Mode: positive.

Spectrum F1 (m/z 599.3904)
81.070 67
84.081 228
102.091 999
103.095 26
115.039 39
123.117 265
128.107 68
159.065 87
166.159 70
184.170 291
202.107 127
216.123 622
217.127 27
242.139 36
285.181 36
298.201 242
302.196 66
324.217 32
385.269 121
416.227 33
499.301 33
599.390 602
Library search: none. Formula candidates: C31H55N2O9+, score 0.67. If C31H55N2O9+: main product ions: 385.269 C20H37N2O5+, 302.196 C15H28NO5+, 298.201 C16H28NO4+, 216.123 C10H18NO4+, 202.107 C9H16NO4+, 184.170 C11H22NO+, 166.159 C11H20N+, 159.065 C7H11O4+, 128.107 C7H14NO+, 123.117 C9H15+, 102.091 C5H12NO+, 84.081 C5H10N+, 81.070 C6H9+. Retention 173 s.

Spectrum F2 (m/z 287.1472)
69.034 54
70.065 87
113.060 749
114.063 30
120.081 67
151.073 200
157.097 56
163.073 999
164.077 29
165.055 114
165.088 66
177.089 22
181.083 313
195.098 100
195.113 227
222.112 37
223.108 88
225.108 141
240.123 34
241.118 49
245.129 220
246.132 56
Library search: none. No formula scored well. Low-mass fragments fit 157.097 C7H13N2O2+, 120.081 C8H10N+, 113.060 C6H9O2+, 70.065 C4H8N+, 69.034 C4H5O+. Retention 176 s.

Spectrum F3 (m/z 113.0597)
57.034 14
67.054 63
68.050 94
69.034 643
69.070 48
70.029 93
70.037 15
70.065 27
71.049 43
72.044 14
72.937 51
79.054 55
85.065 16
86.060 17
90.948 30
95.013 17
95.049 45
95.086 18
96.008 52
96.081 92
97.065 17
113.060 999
Tentatively (Hydroxyethyl)methacrylate, C=C(C)C(=O)OCCO (C6H10O3, [M+H-H2O]+). Retention 179 s.
Peaks: 113.060 precursor; 95.049 C6H7O+ (loss of H2O); 71.049 C4H7O+ (loss of C2H2O); 69.070 C5H9+ (loss of CO2); 69.034 C4H5O+ (loss of C2H4O); 67.054 C5H7+ (loss of CH2O2)
Structure candidates for C6H10O3 [M+H-H2O]+, most likely first: 0.65 (Hydroxyethyl)methacrylate, C=C(C)C(=O)OCCO; 0.35 not listed

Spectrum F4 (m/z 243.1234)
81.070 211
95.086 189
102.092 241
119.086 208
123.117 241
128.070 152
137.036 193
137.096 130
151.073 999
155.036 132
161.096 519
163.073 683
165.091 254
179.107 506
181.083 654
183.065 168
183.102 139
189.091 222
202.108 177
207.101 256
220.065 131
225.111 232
Ion formula probably C12H19O5+. A better scan would help confirm this. Retention 174 s.

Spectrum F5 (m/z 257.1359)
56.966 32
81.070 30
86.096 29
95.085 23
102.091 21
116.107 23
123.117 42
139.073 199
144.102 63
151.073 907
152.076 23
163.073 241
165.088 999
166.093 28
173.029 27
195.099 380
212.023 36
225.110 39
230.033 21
Ion formula probably C9H17N6O3+. Retention 186 s.
Peaks: 195.099 C7H11N6O+ (loss of C2H6O2); 165.088 C6H9N6+ (loss of C3H8O3); 163.073 C6H7N6+ (loss of C3H10O3)
Structure candidates for C9H16N6O3 [M+H]+, most likely first: 0.11 COCNc1nc(NCC=O)nc(NCOC)n1; 0.05 N-[4,6-bis(methoxymethylamino)-1,3,5-triazin-2-yl]acetamide, COCNc1nc(NCOC)nc(NC(C)=O)n1; 0.84 not listed

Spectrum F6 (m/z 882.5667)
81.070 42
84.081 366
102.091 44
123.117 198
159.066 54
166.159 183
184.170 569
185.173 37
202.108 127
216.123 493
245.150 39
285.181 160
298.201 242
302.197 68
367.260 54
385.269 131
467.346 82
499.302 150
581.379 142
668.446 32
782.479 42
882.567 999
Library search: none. No formula scored well. Low-mass fragments fit 166.159 C11H20N+, 123.117 C9H15+, 102.091 C5H12NO+, 84.081 C5H10N+, 81.070 C6H9+. Retention 180 s.

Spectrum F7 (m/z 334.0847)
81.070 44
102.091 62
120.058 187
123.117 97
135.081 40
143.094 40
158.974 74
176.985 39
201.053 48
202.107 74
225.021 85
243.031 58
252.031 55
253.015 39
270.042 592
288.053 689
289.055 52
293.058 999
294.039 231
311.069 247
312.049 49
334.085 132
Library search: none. No formula scored well. Low-mass fragments fit 123.117 C9H15+, 102.091 C5H12NO+. Retention 185 s.

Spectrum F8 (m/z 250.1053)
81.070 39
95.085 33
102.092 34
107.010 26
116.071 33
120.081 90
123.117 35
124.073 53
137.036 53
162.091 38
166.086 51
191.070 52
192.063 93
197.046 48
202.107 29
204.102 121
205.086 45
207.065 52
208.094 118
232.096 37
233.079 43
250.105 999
Ion formula probably C11H17NNaO4+. Retention 174 s.
Peaks: 250.105 precursor; 233.079 C11H14NaO4+ (loss of NH3); 208.094 C9H15NNaO3+ (loss of C2H2O); 202.107 C9H16NO4+ (loss of C2HNa); 192.063 C8H11NNaO3+ (loss of C3H6O); 191.070 C11H11O3+ (loss of H6NNaO); 166.086 C9H12NO2+ (loss of C2H5NaO2); 162.091 C10H12NO+ (loss of CH5NaO3); 124.073 C5H11NNaO+; 123.117 C9H15+; 120.081 C8H10N+; 116.071 C5H10NO2+; 107.010 C4H4NaO2+; 102.092 C5H12NO+; 95.085 C7H11+; 81.070 C6H9+

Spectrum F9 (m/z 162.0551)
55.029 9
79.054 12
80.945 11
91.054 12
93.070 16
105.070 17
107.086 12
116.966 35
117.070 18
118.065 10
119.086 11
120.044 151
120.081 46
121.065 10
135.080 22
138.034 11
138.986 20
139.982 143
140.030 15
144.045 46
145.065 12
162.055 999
Ion formula probably C9H8NO2+. Retention 184 s.

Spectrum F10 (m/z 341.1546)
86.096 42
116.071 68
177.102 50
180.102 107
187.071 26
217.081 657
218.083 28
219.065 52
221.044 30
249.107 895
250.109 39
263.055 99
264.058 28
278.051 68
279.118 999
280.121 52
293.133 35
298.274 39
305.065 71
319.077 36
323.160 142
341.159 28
Ion C11H22N6NaO5+, likely [M+Na]+ of C11H22N6O5; structure open. Retention 176 s.
Peaks: 341.159 precursor; 279.118 C9H16N6NaO3+ (loss of C2H6O2); 249.107 C8H14N6NaO2+ (loss of C3H8O3); 116.071 C5H10NO2+; 86.096 C5H12N+
Structure candidates for C11H22N6O5 [M+Na]+, most likely first: 0.20 COCNc1nc(N(CO)COC)nc(N(CO)COC)n1; 0.17 COCN(CO)c1nc(NCO)nc(N(COC)COC)n1; 0.63 not listed

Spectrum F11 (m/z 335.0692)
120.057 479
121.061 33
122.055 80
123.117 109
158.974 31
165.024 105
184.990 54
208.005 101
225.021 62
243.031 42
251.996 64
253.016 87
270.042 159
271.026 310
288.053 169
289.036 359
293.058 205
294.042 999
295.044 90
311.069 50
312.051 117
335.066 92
Probably not a sample metabolite as such: iron adduct ion, FeC14H19N2O4+. Retention 173 s.

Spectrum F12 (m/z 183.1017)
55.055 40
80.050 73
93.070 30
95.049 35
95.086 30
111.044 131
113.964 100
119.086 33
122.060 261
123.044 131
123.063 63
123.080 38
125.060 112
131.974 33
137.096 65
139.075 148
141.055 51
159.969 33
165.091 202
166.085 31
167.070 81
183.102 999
Ion C10H15O3+, likely [M+H]+ of C10H14O3; structure open. Retention 183 s.
Peaks: 183.102 precursor; 167.070 C9H11O3+ (loss of CH4); 165.091 C10H13O2+ (loss of H2O); 141.055 C7H9O3+ (loss of C3H6); 139.075 C8H11O2+ (loss of C2H4O); 137.096 C9H13O+ (loss of CH2O2); 125.060 C7H9O2+ (loss of C3H6O); 123.080 C8H11O+ (loss of C2H4O2); 123.044 C7H7O2+ (loss of C3H8O); 119.086 C9H11+ (loss of CH2O2 + H2O); 111.044 C6H7O2+ (loss of C4H8O); 95.086 C7H11+ (loss of C3H4O3); 95.049 C6H7O+ (loss of C4H8O2); 93.070 C7H9+ (loss of C3H6O3); 55.055 C4H7+

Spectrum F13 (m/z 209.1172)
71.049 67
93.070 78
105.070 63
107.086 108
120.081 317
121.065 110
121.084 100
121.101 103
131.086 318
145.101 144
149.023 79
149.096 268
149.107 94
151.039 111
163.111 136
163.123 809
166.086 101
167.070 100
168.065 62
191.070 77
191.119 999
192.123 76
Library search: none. No formula scored well. Precursor loses C3H6 to 167.070, CH2O2 to 163.111, C2H4O2 to 149.096, CH2O2 + H2O to 145.101. Low-mass fragments fit 163.123 C10H15N2+, 163.111 C11H15O+, 149.107 C9H13N2+, 149.096 C10H13O+, 145.101 C11H13+, 131.086 C10H11+, 121.065 C8H9O+, 107.086 C8H11+, 105.070 C8H9+, 93.070 C7H9+, 71.049 C4H7O+. Retention 181 s.

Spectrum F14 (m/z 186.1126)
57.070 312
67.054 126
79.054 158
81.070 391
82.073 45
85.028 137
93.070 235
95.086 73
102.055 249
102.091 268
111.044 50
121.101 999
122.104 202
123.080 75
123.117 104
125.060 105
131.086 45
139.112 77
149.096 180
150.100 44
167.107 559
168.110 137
Composition C9H16NO3+; not identified further. A better scan would help confirm this. Retention 181 s.

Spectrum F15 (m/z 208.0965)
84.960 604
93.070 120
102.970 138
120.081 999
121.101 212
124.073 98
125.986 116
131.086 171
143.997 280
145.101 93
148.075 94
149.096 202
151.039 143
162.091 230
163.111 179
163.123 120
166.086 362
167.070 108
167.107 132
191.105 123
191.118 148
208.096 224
Ion C11H14NO3+, likely [M+H]+ of C11H13NO3; structure open. Retention 185 s.
Peaks: 208.096 precursor; 167.070 C9H11O3+ (loss of C2H3N); 166.086 C9H12NO2+ (loss of C2H2O); 162.091 C10H12NO+ (loss of CH2O2); 151.039 C8H7O3+ (loss of C3H7N); 149.096 C10H13O+ (loss of CHNO2); 148.075 C9H10NO+ (loss of C2H4O2); 131.086 C10H11+ (loss of CH3NO3); 120.081 C8H10N+ (loss of C3H4O3); 93.070 C7H9+
Structure candidates for C11H13NO3 [M+H]+, most likely first: 0.26 N-acetylphenylalanine, CC(=O)NC(Cc1ccccc1)C(=O)O; 0.74 not listed

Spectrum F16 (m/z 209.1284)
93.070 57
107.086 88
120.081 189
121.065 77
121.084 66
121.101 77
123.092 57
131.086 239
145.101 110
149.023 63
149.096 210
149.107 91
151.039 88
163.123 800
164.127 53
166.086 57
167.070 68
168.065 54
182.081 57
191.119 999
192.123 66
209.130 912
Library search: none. Formula candidates: C11H17N2O2+, score 0.88. Top candidate: [M+H]+ of C11H16N2O2. If C11H17N2O2+: main product ions: 191.119 C11H15N2O+, 166.086 C9H12NO2+, 163.123 C10H15N2+, 149.107 C9H13N2+, 149.096 C10H13O+, 131.086 C10H11+, 123.092 C7H11N2+, 121.065 C8H9O+, 120.081 C8H10N+, 107.086 C8H11+, 93.070 C7H9+. Precursor loses H2O to 191.119, CH2O2 to 163.123. Retention 182 s.

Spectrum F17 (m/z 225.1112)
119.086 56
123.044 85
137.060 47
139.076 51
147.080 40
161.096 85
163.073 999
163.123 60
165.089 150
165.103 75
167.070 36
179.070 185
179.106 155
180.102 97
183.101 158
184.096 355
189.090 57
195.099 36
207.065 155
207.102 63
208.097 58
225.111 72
Ion formula probably C12H17O4+. A better scan would help confirm this. Much of the strong signal is not assigned to this ion. Retention 174 s.

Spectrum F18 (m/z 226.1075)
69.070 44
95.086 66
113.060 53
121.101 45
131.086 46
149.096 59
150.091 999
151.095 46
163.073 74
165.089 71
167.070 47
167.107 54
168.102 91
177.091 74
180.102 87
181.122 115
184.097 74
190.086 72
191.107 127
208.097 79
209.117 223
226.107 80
Ion C11H16NO4+, likely [M+H]+ of C11H15NO4; structure open. Retention 187 s.
Peaks: 226.107 precursor; 208.097 C11H14NO3+ (loss of H2O); 190.086 C11H12NO2+ (loss of 2 H2O); 184.097 C9H14NO3+ (loss of C2H2O); 180.102 C10H14NO2+ (loss of CH2O2); 168.102 C9H14NO2+ (loss of C2H2O2); 167.107 C10H15O2+ (loss of CHNO2); 167.070 C9H11O3+ (loss of C2H5NO); 150.091 C9H12NO+ (loss of C2H4O3); 149.096 C10H13O+ (loss of CH3NO3); 131.086 C10H11+ (loss of CH5NO4); 113.060 C6H9O2+; 95.086 C7H11+; 69.070 C5H9+
Structure candidates for C11H15NO4 [M+H]+, most likely first: 0.15 O=C(O)CCCCn1cccc1C(=O)CO (in silico); 0.85 not listed

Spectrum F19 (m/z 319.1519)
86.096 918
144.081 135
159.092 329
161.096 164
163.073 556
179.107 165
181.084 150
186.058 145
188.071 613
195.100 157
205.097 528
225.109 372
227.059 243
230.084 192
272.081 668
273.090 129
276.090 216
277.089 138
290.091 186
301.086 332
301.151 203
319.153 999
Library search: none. No formula scored well. Low-mass fragments fit 159.092 C10H11N2+, 144.081 C10H10N+, 86.096 C5H12N+. Retention 182 s.

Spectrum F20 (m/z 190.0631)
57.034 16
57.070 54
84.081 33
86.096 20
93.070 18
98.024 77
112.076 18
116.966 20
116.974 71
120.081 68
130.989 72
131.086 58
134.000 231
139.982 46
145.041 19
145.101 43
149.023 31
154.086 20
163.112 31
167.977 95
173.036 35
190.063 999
Ion C8H13ClNO2+, likely [M+H]+ of C8H12ClNO2; structure open. Retention 178 s.
Peaks: 190.063 precursor; 173.036 C8H10ClO2+ (loss of NH3); 154.086 C8H12NO2+ (loss of HCl); 145.041 C7H10ClO+ (loss of CH3NO); 134.000 C4H5ClNO2+ (loss of C4H8); 130.989 C5H4ClO2+ (loss of C3H9N); 120.081 C8H10N+ (loss of H3ClO2); 116.974 C4H2ClO2+ (loss of C4H11N); 112.076 C6H10NO+ (loss of C2H3ClO); 98.024 C4H4NO2+ (loss of C4H9Cl); 93.070 C7H9+ (loss of CH4ClNO2); 86.096 C5H12N+; 84.081 C5H10N+; 57.070 C4H9+; 57.034 C3H5O+

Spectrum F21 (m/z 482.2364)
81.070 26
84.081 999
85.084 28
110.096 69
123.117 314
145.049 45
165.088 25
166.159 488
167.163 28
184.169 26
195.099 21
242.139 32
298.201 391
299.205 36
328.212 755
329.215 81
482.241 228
Ion C22H37NNaO9+, likely [M+Na]+ of C22H37NO9; structure open. This ion alone may not settle the call. Retention 178 s.
Peaks: 482.241 precursor; 328.212 C17H30NO5+; 298.201 C16H28NO4+; 166.159 C11H20N+; 145.049 C6H9O4+; 123.117 C9H15+; 110.096 C7H12N+; 84.081 C5H10N+

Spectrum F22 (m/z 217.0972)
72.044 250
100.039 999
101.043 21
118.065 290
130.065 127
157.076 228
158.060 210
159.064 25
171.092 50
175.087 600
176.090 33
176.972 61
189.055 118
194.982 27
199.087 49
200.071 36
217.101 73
[M+H]+ of C12H12N2O2, probably N-Acetyl-beta-oxotryptamine, CC(=O)NCC(=O)c1c[nH]c2ccccc12. Class: Indoles and derivatives. Retention 180 s.
Peaks: 199.087 C12H11N2O+ (loss of H2O); 175.087 C10H11N2O+ (loss of C2H2O); 171.092 C11H11N2+ (loss of CH2O2); 158.060 C10H8NO+ (*CC(=O)c1c[nH]c2ccccc12); 157.076 C10H9N2+ (loss of C2H4O2); 130.065 C9H8N+ indolylmethyl (quinolinium); 118.065 C8H8N+ (*c1c[nH]c2ccccc12); 100.039 C4H6NO2+ (*C(=O)CNC(C)=O); 72.044 C3H6NO+
Structure candidates for C12H12N2O2 [M+H]+, most likely first: 0.70 N-Acetyl-beta-oxotryptamine, CC(=O)NCC(=O)c1c[nH]c2ccccc12; 0.04 N-[(1S)-1-(1H-indol-3-yl)-2-oxoethyl]acetamide, CC(=O)NC(C=O)c1c[nH]c2ccccc12; 0.26 not listed

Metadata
Organism: Alternaria
MS platform: Q Exactive
Material: fungal culture extract
Extract: ethyl acetate
Method: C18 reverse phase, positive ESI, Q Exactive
Time: 3 weeks
Data set: Chemical and Genetic Fungal Diversity
Repository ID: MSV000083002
